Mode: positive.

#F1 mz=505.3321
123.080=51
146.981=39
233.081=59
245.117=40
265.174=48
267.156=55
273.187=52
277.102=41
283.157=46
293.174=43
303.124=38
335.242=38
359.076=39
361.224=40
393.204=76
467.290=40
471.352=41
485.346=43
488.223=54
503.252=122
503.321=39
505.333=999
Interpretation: Best ion formula, uncertain: C24H50NaO9+. Another ion of the same compound would help confirm this. Elutes at 4.2 min.

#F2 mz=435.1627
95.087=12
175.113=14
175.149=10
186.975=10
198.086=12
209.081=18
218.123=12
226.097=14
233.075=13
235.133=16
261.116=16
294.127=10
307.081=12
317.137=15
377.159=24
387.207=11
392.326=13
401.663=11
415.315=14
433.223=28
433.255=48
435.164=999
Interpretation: No confident formula. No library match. Elutes at 4.1 min.

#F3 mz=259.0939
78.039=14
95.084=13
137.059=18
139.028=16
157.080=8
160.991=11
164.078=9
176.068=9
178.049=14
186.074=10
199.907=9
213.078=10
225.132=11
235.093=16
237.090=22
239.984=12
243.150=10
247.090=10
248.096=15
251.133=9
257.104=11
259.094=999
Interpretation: Best ion formula, uncertain: C13H16NaO4+. This scan alone may not settle the call. Elutes at 4.1 min.

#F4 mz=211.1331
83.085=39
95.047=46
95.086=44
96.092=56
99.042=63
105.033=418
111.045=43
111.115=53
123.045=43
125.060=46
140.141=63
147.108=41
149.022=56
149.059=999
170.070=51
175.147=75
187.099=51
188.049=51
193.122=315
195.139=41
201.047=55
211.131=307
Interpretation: Neutral losses: H2O to 193.122. C12H19O3+; most likely C12H18O3 as [M+H]+. No structure assigned. Elutes at 4.2 min.

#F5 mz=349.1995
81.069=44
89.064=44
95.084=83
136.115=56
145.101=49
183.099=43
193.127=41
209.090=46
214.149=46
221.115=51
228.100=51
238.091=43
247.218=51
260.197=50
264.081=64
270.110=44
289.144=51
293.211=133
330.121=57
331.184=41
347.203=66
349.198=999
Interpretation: Best ion formula, uncertain: C20H29O5+. This scan alone may not settle the call. Elutes at 3.9 min.

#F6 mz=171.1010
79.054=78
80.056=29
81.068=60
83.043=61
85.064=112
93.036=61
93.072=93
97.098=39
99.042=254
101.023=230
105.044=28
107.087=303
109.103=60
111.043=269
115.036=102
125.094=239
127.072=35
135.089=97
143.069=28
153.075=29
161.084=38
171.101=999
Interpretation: Neutral losses: CH2O2 to 125.094. Composition C9H15O3+; not identified further. This scan alone may not settle the call. Elutes at 3.9 min.

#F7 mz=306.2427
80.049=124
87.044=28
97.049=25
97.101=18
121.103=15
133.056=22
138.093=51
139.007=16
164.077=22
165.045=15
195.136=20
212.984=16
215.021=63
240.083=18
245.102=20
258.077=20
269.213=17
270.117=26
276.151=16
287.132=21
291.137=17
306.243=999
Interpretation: Best ion formula, uncertain: C19H32NO2+. Elutes at 4.0 min.

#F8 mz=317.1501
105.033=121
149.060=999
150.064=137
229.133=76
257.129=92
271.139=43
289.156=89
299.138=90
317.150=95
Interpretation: C17H21N2O4+; most likely C17H20N2O4 as [M+H]+. No structure assigned. Elutes at 3.8 min.

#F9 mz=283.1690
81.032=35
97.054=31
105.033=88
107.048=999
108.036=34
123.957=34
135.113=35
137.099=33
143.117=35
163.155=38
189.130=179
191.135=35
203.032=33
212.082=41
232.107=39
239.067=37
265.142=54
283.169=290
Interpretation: C19H23O2+; most likely C19H22O2 as [M+H]+. No structure assigned. Elutes at 4.2 min.

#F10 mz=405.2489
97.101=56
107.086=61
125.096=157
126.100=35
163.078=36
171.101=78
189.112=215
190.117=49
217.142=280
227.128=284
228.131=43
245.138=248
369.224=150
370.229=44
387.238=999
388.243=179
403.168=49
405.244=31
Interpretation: Neutral losses: H2O to 387.238. Best ion formula, uncertain: C20H37O8+. Elutes at 4.0 min.

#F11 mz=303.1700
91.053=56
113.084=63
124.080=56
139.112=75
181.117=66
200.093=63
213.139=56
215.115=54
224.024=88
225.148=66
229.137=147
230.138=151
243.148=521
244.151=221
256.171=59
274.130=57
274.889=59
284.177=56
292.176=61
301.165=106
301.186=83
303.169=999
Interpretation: Neutral losses: C2H4O2 to 243.148. Best ion formula, uncertain: C17H23N2O3+. Elutes at 4.1 min.

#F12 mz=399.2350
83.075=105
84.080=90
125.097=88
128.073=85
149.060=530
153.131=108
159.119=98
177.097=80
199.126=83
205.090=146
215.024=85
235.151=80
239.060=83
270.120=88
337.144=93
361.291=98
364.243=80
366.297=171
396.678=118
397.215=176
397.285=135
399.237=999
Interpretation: By mass alone: 125.097 C8H13O+, 84.080 C5H10N+. No confident formula. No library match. Elutes at 3.8 min.

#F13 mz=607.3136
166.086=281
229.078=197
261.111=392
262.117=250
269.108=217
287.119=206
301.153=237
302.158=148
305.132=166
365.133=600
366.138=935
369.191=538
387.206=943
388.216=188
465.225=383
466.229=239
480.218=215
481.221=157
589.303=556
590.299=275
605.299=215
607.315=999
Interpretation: Neutral losses: H2O to 589.303. C33H43N4O7+; most likely C33H42N4O7 as [M+H]+. No structure assigned. Likely class: Tetrapyrroles and derivatives. This scan alone may not settle the call. Elutes at 4.0 min.

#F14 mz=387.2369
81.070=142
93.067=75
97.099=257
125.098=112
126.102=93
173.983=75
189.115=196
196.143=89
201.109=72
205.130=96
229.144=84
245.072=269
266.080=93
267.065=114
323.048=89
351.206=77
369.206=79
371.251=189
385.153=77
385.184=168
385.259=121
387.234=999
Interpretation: Best ion formula, uncertain: C20H35O7+. This scan alone may not settle the call. Much of the strong signal is not assigned to this ion. Elutes at 4.0 min.

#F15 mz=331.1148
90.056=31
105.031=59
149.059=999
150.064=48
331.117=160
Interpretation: Best ion formula, uncertain: C16H20NaO6+. This scan alone may not settle the call. Elutes at 4.1 min.

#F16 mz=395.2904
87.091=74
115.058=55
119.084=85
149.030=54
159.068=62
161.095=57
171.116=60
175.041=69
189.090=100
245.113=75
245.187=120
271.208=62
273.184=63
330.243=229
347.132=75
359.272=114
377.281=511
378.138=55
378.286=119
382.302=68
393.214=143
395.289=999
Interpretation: Best ion formula, uncertain: C22H39N2O4+. Elutes at 4.1 min.
Possible structures for C22H38N2O4 [M+H]+ (probability): COCCNC(=O)C(C)C1CCC2(C)CCC(NC(=O)C3CC3)C(C)C2C1O (0.06); CN(CC1CC2C3CCC(C3)C2C1CN(C)C(=O)CCCO)C(=O)CCCO (0.04); none of these (0.90)

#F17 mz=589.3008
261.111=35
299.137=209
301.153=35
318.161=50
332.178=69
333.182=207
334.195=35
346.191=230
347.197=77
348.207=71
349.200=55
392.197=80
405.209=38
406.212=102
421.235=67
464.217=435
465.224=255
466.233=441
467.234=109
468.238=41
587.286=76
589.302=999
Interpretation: C33H41N4O6+; most likely C33H40N4O6 as [M+H]+. No structure assigned. Likely class: Tetrapyrroles and derivatives. Elutes at 3.9 min.
Possible structures for C33H40N4O6 [M+H]+ (probability): CC=C1C(=CC2=NC(=Cc3[nH]c(CC4NC(=O)C(CC)=C4C)c(C)c3CCC(=O)O)C(CCC(=O)O)=C2C)NC(=O)C1C (in silico) (0.13); none of these (0.87)

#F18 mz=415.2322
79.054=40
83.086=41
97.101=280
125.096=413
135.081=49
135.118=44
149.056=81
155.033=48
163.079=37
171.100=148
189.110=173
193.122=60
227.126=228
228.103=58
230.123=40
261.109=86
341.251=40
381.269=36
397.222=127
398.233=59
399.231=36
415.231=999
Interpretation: Neutral losses: H2O to 397.222. Composition C21H35O8+; not identified further. This scan alone may not settle the call. Elutes at 4.2 min.

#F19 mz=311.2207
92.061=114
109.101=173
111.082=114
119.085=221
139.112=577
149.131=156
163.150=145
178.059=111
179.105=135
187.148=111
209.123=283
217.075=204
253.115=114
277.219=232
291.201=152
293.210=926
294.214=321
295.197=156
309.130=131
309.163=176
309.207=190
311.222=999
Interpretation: Neutral losses: H2O to 293.210. Best ion formula, uncertain: C18H31O4+. Elutes at 4.3 min.

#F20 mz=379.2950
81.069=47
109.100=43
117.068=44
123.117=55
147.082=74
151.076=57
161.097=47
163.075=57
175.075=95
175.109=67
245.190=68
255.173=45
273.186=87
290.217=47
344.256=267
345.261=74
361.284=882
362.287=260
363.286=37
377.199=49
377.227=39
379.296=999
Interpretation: Neutral losses: H2O to 361.284, H2O + NH3 to 344.256. C22H39N2O3+; most likely C22H38N2O3 as [M+H]+. No structure assigned. Elutes at 4.1 min.

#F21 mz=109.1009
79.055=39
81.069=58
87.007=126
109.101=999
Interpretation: Neutral losses: C2H4 to 81.069. Composition C8H13+; not identified further. Elutes at 4.2 min.

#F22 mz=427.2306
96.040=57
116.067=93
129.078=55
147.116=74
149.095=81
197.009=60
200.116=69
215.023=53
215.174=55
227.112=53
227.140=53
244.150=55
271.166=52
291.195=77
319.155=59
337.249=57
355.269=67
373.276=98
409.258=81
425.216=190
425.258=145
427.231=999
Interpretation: Composition C20H36NaO8+; not identified further. Another ion of the same compound would help confirm this. Elutes at 4.0 min.

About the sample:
Species: Homo sapiens
Mass spectrometer: maXis
Sample: material: feces
Study: Danone fermentation study
Accession: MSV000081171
